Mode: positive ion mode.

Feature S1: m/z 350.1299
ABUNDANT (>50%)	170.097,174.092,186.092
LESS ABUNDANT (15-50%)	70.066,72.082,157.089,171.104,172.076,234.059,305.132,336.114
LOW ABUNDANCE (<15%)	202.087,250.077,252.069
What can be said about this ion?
Fragments with one fitting formula: 72.082 C4H10N+, 70.066 C4H8N+. Elutes at 18.5 min.

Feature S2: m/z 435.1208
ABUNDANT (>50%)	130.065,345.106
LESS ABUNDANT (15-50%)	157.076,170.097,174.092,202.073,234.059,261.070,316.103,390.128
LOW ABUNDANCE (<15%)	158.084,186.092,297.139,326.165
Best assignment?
Fragments with one fitting formula: 157.076 C10H9N2+, 130.065 C9H8N+. Elutes at 18.5 min.

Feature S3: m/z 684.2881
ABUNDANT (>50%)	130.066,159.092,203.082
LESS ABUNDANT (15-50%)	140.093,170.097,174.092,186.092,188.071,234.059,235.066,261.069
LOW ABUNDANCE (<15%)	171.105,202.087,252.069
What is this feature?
Fragments with one fitting formula: 159.092 C10H11N2+, 130.066 C9H8N+. Elutes at 18.5 min.

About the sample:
Source given for the study: environmental samples
Method: amino acid targeted analysis
Material: fracking fluid
Data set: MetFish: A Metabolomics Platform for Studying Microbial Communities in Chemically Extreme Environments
